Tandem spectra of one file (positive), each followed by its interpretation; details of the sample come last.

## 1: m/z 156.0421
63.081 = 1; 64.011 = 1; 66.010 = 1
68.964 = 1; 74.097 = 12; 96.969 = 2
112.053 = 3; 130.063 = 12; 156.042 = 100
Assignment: Mass differences fit CO2 to 112.053, C3H9N to 96.969. Formula: undetermined. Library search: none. RT = 0.5 min

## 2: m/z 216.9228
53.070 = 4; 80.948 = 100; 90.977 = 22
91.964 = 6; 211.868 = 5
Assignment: Reads as inorganic or metal-containing ion. Confidence 0.65. RT = 0.8 min

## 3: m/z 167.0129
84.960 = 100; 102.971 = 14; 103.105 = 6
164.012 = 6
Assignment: Reads as inorganic or metal-containing ion. Confidence 0.65. RT = 1.0 min

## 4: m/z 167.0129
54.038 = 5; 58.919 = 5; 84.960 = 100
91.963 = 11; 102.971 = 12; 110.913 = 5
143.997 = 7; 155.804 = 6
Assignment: Reads as inorganic or metal-containing ion. Confidence 0.80. RT = 2.0 min

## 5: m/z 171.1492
54.923 = 4; 55.055 = 6 C4H7+; 72.045 = 42 C3H6NO+
83.086 = 16 C6H11+; 88.953 = 10; 89.072 = 65 C3H9N2O+
107.993 = 5; 110.108 = 6; 171.149 = 100 C9H19N2O+ precursor
Assignment: Likely formula C9H18N2O ([M+H]+, ion C9H19N2O+). Confidence 0.88. RT = 3.5 min.
Chance of each structure for C9H18N2O [M+H]+: 3-Cyclohexyl-1,1-dimethylurea, CN(C)C(=O)NC1CCCCC1, p=0.27; none of these, p=0.73

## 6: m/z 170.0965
61.736 = 4; 61.739 = 4; 67.872 = 4
68.238 = 4; 92.050 = 10 C6H6N+; 93.058 = 12 C6H7N+•
116.284 = 4; 170.096 = 100 C12H12N+ precursor
Assignment: Composition C12H12N+; not identified further. Confidence 1.00. RT = 5.3 min

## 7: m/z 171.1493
72.045 = 57 C3H6NO+; 83.086 = 18 C6H11+; 88.953 = 13
89.072 = 80 C3H9N2O+; 122.055 = 7; 145.048 = 6
171.149 = 100 C9H19N2O+ precursor
Assignment: Tentatively 3-Cyclohexyl-1,1-dimethylurea, CN(C)C(=O)NC1CCCCC1 or a related isomer (C9H18N2O, [M+H]+). Confidence 0.57. RT = 5.7 min.
Chance of each structure for C9H18N2O [M+H]+: 3-Cyclohexyl-1,1-dimethylurea, CN(C)C(=O)NC1CCCCC1, p=0.33; none of these, p=0.67

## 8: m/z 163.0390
52.654 = 2; 133.028 = 12 C8H5O2+; 135.044 = 15 C8H7O2+
163.039 = 100 C9H7O3+ precursor
Assignment: Composition C9H7O3+; not identified further. Confidence 0.97. RT = 7.1 min

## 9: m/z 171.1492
57.071 = 4 C4H9+; 72.045 = 59 C3H6NO+; 73.068 = 5
83.086 = 19 C6H11+; 88.953 = 10; 89.072 = 64 C3H9N2O+
171.149 = 100 C9H19N2O+ precursor
Assignment: Likely formula C9H18N2O ([M+H]+, ion C9H19N2O+). Confidence 0.89. RT = 7.7 min.
Chance of each structure for C9H18N2O [M+H]+: 3-Cyclohexyl-1,1-dimethylurea, CN(C)C(=O)NC1CCCCC1, p=0.28; none of these, p=0.72

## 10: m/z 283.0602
82.896 = 6; 135.058 = 6; 225.055 = 15 C14H9O3+
251.836 = 8; 253.050 = 14 C15H9O4+; 283.060 = 100 C16H11O5+ precursor
Assignment: Tentatively Pseudobaptigenin, O=c1c(-c2ccc3c(c2)OCO3)coc2cc(O)ccc12 or a related isomer (C16H10O5, [M+H]+). Likely class: Isoflavonoids. Confidence 0.62. RT = 8.0 min.
Chance of each structure for C16H10O5 [M+H]+: Pseudobaptigenin, O=c1c(-c2ccc3c(c2)OCO3)coc2cc(O)ccc12, p=0.36; Dehydromaackiain, Oc1ccc2c(c1)OCc1c-2oc2cc3c(cc12)OCO3, p=0.03; none of these, p=0.61

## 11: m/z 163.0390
56.636 = 2; 57.471 = 3; 133.028 = 16 C8H5O2+
135.044 = 11 C8H7O2+; 163.039 = 100 C9H7O3+ precursor
Assignment: Composition C9H7O3+; not identified further. Confidence 0.97. RT = 9.7 min

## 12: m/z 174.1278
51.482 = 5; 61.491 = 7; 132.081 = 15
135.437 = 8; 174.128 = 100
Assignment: Composition C12H16N+; not identified further. A better scan would help confirm this. RT = 9.8 min

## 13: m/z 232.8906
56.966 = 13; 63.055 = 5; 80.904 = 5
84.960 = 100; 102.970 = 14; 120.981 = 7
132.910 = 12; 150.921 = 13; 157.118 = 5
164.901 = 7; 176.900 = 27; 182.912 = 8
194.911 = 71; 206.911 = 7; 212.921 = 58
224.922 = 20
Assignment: Reads as inorganic or metal-containing ion. Confidence 0.80. RT = 14.7 min

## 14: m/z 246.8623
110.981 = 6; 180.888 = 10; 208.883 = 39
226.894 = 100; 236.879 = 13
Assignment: Reads as inorganic or metal-containing ion. Confidence 0.80. RT = 14.9 min

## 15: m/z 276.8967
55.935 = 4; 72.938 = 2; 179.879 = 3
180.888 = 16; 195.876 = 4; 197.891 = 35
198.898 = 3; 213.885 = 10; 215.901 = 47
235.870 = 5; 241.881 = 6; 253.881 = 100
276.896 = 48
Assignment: Reads as inorganic or metal-containing ion. Confidence 0.80. RT = 15.0 min

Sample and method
Sample origin: Pueraria montana var. lobata
Mass spectrometer: orbitrap Q-Exactive focus
Sample metadata: time: 100 min; treatment: exposed to porcine jejunum; material: donor compartment buffer with extract after jejunum exposure
Project: 2107 absorption Pueraria montana lobata
